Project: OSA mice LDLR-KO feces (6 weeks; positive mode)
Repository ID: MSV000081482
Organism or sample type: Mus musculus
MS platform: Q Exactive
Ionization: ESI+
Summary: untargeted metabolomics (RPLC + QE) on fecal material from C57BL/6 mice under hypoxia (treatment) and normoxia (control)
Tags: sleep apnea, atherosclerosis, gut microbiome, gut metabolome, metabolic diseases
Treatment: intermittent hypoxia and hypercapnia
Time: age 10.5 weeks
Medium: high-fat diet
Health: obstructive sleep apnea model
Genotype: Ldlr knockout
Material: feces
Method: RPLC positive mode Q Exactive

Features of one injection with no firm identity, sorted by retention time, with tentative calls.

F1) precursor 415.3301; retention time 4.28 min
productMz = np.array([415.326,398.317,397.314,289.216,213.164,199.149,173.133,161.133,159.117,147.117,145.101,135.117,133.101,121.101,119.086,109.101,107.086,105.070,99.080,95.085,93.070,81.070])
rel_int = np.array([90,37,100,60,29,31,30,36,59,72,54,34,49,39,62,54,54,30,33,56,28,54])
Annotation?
Low-mass fragments fit 173.133 C13H17+, 161.133 C12H17+, 159.117 C12H15+, 147.117 C11H15+, 145.101 C11H13+, 135.117 C10H15+, 133.101 C10H13+, 121.101 C9H13+, 119.086 C9H11+, 109.101 C8H13+, 107.086 C8H11+, 105.070 C8H9+, 95.085 C7H11+, 93.070 C7H9+, 81.070 C6H9+. No formula scored well. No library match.

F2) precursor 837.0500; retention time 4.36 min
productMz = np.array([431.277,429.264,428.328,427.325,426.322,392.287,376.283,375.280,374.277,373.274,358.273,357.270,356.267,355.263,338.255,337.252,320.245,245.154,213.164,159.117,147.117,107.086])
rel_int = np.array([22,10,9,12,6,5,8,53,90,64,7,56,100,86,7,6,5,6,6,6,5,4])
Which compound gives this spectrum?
Low-mass fragments fit 159.117 C12H15+, 147.117 C11H15+. No formula scored well. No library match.

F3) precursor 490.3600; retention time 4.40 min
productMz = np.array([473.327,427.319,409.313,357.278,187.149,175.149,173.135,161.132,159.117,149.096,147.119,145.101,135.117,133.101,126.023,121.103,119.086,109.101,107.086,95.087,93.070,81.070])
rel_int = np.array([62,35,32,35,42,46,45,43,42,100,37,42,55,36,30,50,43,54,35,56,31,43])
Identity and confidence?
Low-mass fragments fit 161.132 C12H17+, 159.117 C12H15+, 145.101 C11H13+, 135.117 C10H15+, 133.101 C10H13+, 119.086 C9H11+, 109.101 C8H13+, 107.086 C8H11+, 95.087 C7H11+, 93.070 C7H9+, 81.070 C6H9+. No formula scored well. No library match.

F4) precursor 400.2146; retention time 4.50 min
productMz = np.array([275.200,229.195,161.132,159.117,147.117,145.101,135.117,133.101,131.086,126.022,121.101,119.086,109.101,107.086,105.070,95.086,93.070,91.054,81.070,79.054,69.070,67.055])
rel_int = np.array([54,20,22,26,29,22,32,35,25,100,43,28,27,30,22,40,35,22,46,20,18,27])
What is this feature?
Candidate ion formulas, none certain: C20H34NO5S+ 0.63; C23H31ClN3O+ 0.11. Under C20H34NO5S+: main product ions: 275.200 C18H27O2+, 229.195 C17H25+, 161.132 C12H17+, 159.117 C12H15+, 147.117 C11H15+, 145.101 C11H13+, 135.117 C10H15+, 133.101 C10H13+, 131.086 C10H11+, 126.022 C2H8NO3S+, 121.101 C9H13+, 119.086 C9H11+, 109.101 C8H13+, 107.086 C8H11+, 105.070 C8H9+, 95.086 C7H11+, 93.070 C7H9+, 91.054 C7H7+, 81.070 C6H9+, 79.054 C6H7+, 69.070 C5H9+, 67.055 C5H7+. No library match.

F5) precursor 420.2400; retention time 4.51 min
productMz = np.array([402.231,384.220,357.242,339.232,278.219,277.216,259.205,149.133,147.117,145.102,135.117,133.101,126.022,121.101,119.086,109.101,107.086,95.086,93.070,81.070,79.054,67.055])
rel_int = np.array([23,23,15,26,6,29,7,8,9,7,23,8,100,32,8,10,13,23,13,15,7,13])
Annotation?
C20H38NO6S+; most likely C20H37NO6S as [M+H]+. No structure assigned.
Peaks: 402.231 C20H36NO5S+ loss of H2O | 384.220 C20H34NO4S+ loss of 2 H2O | 277.216 C18H29O2+ loss of C2H9NO4S | 259.205 C18H27O+ loss of C2H11NO5S | 149.133 C11H17+ | 147.117 C11H15+ | 145.102 C11H13+ | 135.117 C10H15+ | 133.101 C10H13+ | 126.022 C2H8NO3S+ | 121.101 C9H13+ | 119.086 C9H11+ | 109.101 C8H13+ | 107.086 C8H11+ | 95.086 C7H11+ | 93.070 C7H9+ | 81.070 C6H9+ | 79.054 C6H7+ | 67.055 C5H7+

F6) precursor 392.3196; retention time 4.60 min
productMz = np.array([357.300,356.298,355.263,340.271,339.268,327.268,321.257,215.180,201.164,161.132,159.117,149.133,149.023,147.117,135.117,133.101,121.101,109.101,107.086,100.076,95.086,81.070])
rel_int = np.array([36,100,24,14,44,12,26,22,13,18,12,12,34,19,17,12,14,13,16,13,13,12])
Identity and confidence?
Neutral losses: 2 H2O to 356.298. Low-mass fragments fit 161.132 C12H17+, 159.117 C12H15+, 149.133 C11H17+, 147.117 C11H15+, 135.117 C10H15+, 133.101 C10H13+, 121.101 C9H13+, 109.101 C8H13+, 107.086 C8H11+, 95.086 C7H11+, 81.070 C6H9+. No formula scored well. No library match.

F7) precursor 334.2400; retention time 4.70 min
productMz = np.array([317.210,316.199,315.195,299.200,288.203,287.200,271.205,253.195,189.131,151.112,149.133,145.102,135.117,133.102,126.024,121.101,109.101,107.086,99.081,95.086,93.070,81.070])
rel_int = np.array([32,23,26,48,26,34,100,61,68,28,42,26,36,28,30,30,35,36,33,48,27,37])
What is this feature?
C20H32NO3+; most likely C20H28O3 as [M+NH4]+. No structure assigned.
Peaks: 317.210 C20H29O3+ loss of NH3 | 299.200 C20H27O2+ loss of H2O + NH3 | 287.200 C19H27O2+ loss of CH5NO | 271.205 C19H27O+ loss of CH5NO2 | 253.195 C19H25+ loss of CH7NO3 | 151.112 C10H15O+ loss of C10H17NO2 | 149.133 C11H17+ loss of C9H15NO3 | 145.102 C11H13+ loss of C9H19NO3 | 135.117 C10H15+ loss of C10H17NO3 | 133.102 C10H13+ | 121.101 C9H13+ | 109.101 C8H13+ | 107.086 C8H11+ | 99.081 C6H11O+ | 95.086 C7H11+ | 93.070 C7H9+ | 81.070 C6H9+
Structure candidates for C20H28O3 [M+NH4]+, most likely first: 0.11 CC(C)(O)c1ccc2c(c1)CCC1C(C)(C(=O)O)CCCC21C | 0.05 Majusanic acid E, CC(CO)c1ccc2c(c1)CCC1C(C)(C(=O)O)CCCC21C | 0.84 none of these

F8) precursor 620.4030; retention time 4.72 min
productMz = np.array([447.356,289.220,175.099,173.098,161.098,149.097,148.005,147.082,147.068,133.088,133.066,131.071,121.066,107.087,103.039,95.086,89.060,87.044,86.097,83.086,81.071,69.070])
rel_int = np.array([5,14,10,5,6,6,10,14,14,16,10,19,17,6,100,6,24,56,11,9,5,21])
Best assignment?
C31H58NO11+; most likely C31H54O11 as [M+NH4]+. No structure assigned.
Peaks: 131.071 C6H11O3+ | 107.087 C8H11+ | 103.039 C4H7O3+ | 95.086 C7H11+ | 89.060 C4H9O2+ | 87.044 C4H7O2+ | 83.086 C6H11+ | 81.071 C6H9+ | 69.070 C5H9+

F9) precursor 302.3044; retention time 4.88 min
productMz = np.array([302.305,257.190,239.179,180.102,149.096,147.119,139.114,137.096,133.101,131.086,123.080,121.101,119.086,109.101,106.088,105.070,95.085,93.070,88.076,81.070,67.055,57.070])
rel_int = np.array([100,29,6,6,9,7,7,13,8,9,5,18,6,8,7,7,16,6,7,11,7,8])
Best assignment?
Low-mass fragments fit 95.085 C7H11+, 93.070 C7H9+, 88.076 C4H10NO+, 81.070 C6H9+, 67.055 C5H7+, 57.070 C4H9+. No formula scored well. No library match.

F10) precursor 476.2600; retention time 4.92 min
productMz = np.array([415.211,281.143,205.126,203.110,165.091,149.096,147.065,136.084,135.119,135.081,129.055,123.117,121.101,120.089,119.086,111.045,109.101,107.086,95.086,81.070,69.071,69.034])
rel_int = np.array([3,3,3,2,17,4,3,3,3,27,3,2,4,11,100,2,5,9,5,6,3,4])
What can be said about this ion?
Low-mass fragments fit 119.086 C9H11+, 107.086 C8H11+, 95.086 C7H11+, 81.070 C6H9+. No formula scored well. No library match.

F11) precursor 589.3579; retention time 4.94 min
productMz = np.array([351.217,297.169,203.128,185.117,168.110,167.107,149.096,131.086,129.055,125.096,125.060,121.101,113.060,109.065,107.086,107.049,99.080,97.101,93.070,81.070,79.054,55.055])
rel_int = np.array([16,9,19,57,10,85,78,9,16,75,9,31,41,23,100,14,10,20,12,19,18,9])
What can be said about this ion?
Low-mass fragments fit 131.086 C10H11+, 121.101 C9H13+, 107.086 C8H11+, 97.101 C7H13+, 93.070 C7H9+, 81.070 C6H9+, 79.054 C6H7+, 55.055 C4H7+. Candidate ion formulas, none certain: C30H53O11+ 0.29. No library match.

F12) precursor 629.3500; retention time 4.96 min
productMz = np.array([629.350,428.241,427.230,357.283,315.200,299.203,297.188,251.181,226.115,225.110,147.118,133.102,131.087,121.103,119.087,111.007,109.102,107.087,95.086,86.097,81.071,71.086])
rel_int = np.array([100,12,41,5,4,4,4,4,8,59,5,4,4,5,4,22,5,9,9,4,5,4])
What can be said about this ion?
Low-mass fragments fit 147.118 C11H15+, 133.102 C10H13+, 119.087 C9H11+, 109.102 C8H13+, 107.087 C8H11+, 95.086 C7H11+, 86.097 C5H12N+, 81.071 C6H9+, 71.086 C5H11+. No formula scored well. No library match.

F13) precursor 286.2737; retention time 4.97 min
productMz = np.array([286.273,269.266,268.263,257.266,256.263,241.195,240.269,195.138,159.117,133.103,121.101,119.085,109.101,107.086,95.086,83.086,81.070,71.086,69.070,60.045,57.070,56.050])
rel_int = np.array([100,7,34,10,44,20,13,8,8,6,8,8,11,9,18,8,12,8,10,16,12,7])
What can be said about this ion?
C17H36NO2+; most likely C17H35NO2 as [M+H]+. No structure assigned.
Peaks: 286.273 C17H36NO2+ precursor | 268.263 C17H34NO+ loss of H2O | 256.263 C16H34NO+ loss of CH2O | 240.269 C16H34N+ loss of CH2O2 | 121.101 C9H13+ loss of C8H23NO2 | 119.085 C9H11+ loss of C8H25NO2 | 109.101 C8H13+ loss of C9H23NO2 | 107.086 C8H11+ loss of C9H25NO2 | 95.086 C7H11+ loss of C10H25NO2 | 83.086 C6H11+ | 81.070 C6H9+ | 71.086 C5H11+ | 69.070 C5H9+ | 60.045 C2H6NO+ | 57.070 C4H9+ | 56.050 C3H6N+

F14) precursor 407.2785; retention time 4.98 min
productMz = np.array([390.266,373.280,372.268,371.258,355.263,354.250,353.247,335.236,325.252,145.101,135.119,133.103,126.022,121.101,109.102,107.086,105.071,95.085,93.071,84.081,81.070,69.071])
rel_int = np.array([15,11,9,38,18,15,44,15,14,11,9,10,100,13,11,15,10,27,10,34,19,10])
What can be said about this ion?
Neutral losses: 2 H2O to 371.258, 3 H2O to 353.247. Low-mass fragments fit 145.101 C11H13+, 121.101 C9H13+, 107.086 C8H11+, 105.071 C8H9+, 95.085 C7H11+, 93.071 C7H9+, 84.081 C5H10N+, 81.070 C6H9+, 69.071 C5H9+. Often a marker: 84.081 (lysine or pipecolate immonium); isomers are possible. No formula scored well. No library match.

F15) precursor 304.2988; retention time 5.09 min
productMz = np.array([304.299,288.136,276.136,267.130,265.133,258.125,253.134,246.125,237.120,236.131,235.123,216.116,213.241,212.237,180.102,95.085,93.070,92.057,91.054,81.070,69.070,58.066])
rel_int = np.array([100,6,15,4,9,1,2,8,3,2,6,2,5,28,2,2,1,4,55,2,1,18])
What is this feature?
Low-mass fragments fit 91.054 C7H7+, 58.066 C3H8N+. Often a marker: 91.054 (benzyl or tropylium); isomers are possible. Candidate ion formulas, none certain: C21H38N+ 0.28. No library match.

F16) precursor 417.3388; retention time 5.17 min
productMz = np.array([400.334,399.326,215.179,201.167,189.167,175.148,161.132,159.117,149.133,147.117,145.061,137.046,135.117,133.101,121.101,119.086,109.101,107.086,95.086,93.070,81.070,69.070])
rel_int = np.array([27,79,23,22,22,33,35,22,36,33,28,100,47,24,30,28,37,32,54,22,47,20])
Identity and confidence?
Composition C27H45O3+; not identified further.
Peaks: 400.334 C27H44O2+• | 399.326 C27H43O2+ loss of H2O | 215.179 C16H23+ | 175.148 C13H19+ | 161.132 C12H17+ | 159.117 C12H15+ | 149.133 C11H17+ | 147.117 C11H15+ | 135.117 C10H15+ | 133.101 C10H13+ | 121.101 C9H13+ | 119.086 C9H11+ | 109.101 C8H13+ | 107.086 C8H11+ | 95.086 C7H11+ | 93.070 C7H9+ | 81.070 C6H9+ | 69.070 C5H9+

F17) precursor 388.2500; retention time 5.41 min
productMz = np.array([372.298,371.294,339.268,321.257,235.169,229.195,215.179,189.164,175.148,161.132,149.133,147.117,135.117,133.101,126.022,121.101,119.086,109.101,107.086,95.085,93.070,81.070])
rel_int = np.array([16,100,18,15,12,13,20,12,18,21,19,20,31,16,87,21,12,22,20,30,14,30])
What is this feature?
C20H38NO4S+; most likely C20H37NO4S as [M+H]+. No structure assigned.
Peaks: 235.169 C15H23O2+ loss of C5H15NO2S | 229.195 C17H25+ loss of C3H13NO4S | 189.164 C14H21+ loss of C6H17NO4S | 175.148 C13H19+ | 161.132 C12H17+ | 149.133 C11H17+ | 147.117 C11H15+ | 135.117 C10H15+ | 133.101 C10H13+ | 126.022 C2H8NO3S+ | 121.101 C9H13+ | 119.086 C9H11+ | 109.101 C8H13+ | 107.086 C8H11+ | 95.085 C7H11+ | 93.070 C7H9+ | 81.070 C6H9+

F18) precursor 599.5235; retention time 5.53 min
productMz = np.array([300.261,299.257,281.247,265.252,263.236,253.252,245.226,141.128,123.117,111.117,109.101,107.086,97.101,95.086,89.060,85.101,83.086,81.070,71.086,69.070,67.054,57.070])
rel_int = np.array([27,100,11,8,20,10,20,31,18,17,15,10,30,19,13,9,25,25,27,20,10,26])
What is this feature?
Candidate ion formulas, none certain: C36H71O6+ 0.81. If right, neutral C36H70O6, [M+H]+. Under C36H71O6+: fragment formulas: 299.257 C18H35O3+, 281.247 C18H33O2+, 265.252 C18H33O+, 263.236 C18H31O+, 253.252 C17H33O+, 245.226 C18H29+, 141.128 C9H17O+, 123.117 C9H15+, 111.117 C8H15+, 109.101 C8H13+, 107.086 C8H11+, 97.101 C7H13+, 95.086 C7H11+, 85.101 C6H13+, 83.086 C6H11+, 81.070 C6H9+, 71.086 C5H11+, 69.070 C5H9+, 67.054 C5H7+, 57.070 C4H9+. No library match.

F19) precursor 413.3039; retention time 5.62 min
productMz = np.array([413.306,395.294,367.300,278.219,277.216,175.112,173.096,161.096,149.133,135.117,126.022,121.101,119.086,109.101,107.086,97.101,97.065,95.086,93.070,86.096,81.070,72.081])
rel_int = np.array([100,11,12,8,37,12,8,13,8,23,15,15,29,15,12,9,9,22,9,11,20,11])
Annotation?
Neutral losses: H2O to 395.294, CH2O2 to 367.300. Low-mass fragments fit 149.133 C11H17+, 135.117 C10H15+, 121.101 C9H13+, 119.086 C9H11+, 109.101 C8H13+, 107.086 C8H11+, 97.101 C7H13+, 95.086 C7H11+, 93.070 C7H9+, 86.096 C5H12N+, 81.070 C6H9+, 72.081 C4H10N+. Often a marker: 86.096 (leucine or isoleucine immonium); isomers are possible. No formula scored well. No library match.

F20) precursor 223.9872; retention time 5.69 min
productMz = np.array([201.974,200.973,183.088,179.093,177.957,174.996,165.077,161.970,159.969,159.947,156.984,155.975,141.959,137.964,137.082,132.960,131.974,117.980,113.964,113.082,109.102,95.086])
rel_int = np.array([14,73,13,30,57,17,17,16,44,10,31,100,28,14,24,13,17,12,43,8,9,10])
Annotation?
Likely inorganic or metal-containing ion.

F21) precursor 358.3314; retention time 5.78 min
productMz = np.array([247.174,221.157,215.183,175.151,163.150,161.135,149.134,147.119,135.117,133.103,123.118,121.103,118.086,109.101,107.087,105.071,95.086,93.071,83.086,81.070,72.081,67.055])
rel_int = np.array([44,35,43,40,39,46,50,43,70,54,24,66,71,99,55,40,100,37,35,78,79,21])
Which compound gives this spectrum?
Ion formula probably C21H44NO3+. The call may need more than this one scan.

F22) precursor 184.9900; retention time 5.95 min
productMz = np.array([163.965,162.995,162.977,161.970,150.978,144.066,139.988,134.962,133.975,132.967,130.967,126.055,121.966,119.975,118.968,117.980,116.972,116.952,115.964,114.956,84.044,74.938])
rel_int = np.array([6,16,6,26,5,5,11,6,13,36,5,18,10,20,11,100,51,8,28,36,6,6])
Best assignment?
Likely inorganic or metal-containing ion.

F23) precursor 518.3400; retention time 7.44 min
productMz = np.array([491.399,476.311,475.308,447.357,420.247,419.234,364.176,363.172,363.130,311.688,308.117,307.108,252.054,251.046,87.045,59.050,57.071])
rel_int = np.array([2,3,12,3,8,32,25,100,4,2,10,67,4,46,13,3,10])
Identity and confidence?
Ion formula probably C30H49NO4P+.
Peaks: 419.234 C24H36O4P+ loss of C6H13N | 363.172 C20H28O4P+ loss of C10H21N | 307.108 C16H20O4P+ | 251.046 C12H12O4P+ | 57.071 C4H9+

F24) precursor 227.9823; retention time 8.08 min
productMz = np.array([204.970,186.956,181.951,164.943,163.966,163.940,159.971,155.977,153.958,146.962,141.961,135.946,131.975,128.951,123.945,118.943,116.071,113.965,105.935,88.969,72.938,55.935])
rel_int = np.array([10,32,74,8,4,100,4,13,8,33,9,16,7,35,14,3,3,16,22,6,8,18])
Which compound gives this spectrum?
Likely inorganic or metal-containing ion.
